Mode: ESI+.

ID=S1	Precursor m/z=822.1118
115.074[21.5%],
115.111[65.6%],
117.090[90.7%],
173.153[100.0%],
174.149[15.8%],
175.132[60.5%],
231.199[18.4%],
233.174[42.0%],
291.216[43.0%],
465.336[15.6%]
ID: Small ions: 174.149 C9H20NO2+, 173.153 C10H21O2+. Formula: undetermined. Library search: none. Observed at 9.8 min.

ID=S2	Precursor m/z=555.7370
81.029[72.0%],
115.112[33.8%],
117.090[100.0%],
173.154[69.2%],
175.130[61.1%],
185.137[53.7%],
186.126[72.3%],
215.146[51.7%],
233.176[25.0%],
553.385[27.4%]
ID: Small ions: 173.154 C10H21O2+, 115.112 C7H15O+. Formula: undetermined. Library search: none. Observed at 9.9 min.

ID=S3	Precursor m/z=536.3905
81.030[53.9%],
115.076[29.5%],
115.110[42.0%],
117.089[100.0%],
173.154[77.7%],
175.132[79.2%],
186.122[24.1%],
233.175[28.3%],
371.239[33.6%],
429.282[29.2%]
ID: Small ions: 173.154 C10H21O2+, 115.076 C6H11O2+. Formula: undetermined. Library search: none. Observed at 9.7 min.

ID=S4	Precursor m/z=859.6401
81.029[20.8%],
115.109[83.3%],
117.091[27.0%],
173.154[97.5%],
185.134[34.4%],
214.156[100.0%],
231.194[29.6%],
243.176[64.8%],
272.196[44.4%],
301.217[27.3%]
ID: Small ions: 173.154 C10H21O2+, 117.091 C6H13O2+. Formula: undetermined. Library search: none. Observed at 10.1 min.
